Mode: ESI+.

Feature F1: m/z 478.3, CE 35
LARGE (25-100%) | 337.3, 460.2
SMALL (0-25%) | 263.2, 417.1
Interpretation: Tentative composition C23H45NO7P+. This scan alone may not settle the call. Observed at 2385 s.

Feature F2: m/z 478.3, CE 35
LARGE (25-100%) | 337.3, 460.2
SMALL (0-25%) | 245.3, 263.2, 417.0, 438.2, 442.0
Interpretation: Tentative composition C23H45NO7P+. This scan alone may not settle the call. Observed at 2391 s.

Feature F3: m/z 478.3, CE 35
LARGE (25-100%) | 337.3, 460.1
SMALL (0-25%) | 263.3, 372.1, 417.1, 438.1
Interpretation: Tentative composition C23H45NO7P+. This scan alone may not settle the call. Observed at 2388 s.

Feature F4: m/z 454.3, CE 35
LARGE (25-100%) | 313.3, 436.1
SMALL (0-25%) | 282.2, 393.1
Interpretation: Tentative composition C21H45NO7P+. This scan alone may not settle the call. Observed at 2495 s.

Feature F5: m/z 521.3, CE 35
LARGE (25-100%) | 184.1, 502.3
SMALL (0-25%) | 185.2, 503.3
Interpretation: A weak lead: LPC 18:2, C26H50NO7P, [M+H]+. What was isolated is the M+1 isotope of that ion. (p = 0.66). Observed at 2366 s.

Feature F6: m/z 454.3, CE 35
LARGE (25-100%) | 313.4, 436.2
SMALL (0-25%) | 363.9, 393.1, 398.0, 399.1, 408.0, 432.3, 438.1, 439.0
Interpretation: Tentative composition C21H45NO7P+. This scan alone may not settle the call. Observed at 2496 s.

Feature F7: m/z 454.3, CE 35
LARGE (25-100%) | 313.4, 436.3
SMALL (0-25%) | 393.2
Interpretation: Tentative composition C21H45NO7P+. This scan alone may not settle the call. (p = 0.69). Observed at 2488 s.

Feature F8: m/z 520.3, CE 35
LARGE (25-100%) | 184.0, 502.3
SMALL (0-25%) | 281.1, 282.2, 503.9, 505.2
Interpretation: A weak lead: LPC 18:2, C26H50NO7P, [M+H]+. This scan alone may not settle the call. (p = 0.65). Observed at 2370 s.

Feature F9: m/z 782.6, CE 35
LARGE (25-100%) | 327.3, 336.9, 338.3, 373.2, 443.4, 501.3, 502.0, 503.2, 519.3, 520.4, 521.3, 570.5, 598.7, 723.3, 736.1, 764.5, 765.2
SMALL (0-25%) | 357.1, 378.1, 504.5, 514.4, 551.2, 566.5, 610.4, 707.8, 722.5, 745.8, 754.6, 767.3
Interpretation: Tentative composition C44H81NO8P+. Observed at 2987 s.

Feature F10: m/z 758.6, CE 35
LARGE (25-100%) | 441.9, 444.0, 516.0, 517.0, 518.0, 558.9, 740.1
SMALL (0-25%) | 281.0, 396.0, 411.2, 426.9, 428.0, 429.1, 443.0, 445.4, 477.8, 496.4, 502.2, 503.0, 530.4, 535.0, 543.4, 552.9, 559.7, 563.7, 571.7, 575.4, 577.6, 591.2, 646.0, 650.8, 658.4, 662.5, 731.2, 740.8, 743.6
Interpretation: Tentative composition C42H81NO8P+. Observed at 2366 s.

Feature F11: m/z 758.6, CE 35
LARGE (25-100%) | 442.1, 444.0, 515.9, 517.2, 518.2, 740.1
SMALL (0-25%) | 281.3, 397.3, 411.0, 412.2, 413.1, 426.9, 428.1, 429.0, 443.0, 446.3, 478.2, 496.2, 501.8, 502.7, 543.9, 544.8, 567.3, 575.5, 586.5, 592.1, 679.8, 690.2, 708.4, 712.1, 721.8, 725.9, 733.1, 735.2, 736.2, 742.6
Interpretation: Tentative composition C42H81NO8P+. Observed at 2417 s.

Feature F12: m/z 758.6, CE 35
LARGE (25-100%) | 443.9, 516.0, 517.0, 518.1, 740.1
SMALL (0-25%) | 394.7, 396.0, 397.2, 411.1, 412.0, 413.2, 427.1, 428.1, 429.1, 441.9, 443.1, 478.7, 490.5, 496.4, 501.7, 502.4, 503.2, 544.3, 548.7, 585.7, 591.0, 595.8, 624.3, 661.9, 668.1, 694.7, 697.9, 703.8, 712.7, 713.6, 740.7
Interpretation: Tentative composition C42H81NO8P+. Observed at 2425 s.

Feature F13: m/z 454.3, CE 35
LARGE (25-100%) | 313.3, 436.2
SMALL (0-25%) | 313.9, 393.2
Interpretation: Tentative composition C21H45NO7P+. Observed at 2493 s.

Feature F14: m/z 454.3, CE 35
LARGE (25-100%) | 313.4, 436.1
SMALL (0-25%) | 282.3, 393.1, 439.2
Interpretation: Tentative composition C21H45NO7P+. This scan alone may not settle the call. Observed at 2490 s.

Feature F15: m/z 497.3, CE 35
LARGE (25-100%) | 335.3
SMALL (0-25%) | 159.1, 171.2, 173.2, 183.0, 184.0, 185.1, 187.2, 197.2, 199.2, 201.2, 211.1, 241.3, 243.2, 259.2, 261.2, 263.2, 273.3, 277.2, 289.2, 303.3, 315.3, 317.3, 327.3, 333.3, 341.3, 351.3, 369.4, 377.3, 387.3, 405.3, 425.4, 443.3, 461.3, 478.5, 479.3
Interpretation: Tentative composition C27H45O8+. (p = 0.54). Observed at 2459 s.

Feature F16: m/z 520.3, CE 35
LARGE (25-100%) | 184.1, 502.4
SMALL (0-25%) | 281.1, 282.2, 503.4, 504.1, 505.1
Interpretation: Tentative composition C26H51NO7P+. This scan alone may not settle the call. Observed at 2367 s.

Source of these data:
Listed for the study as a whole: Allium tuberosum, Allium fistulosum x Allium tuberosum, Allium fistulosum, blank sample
Acquired on: LTQ-FT (Thermo Fisher Scientific)
Sample: tissue: leaf; cultivar: Nakamidori; organism: Allium fistulosum x Allium tuberosum
Title: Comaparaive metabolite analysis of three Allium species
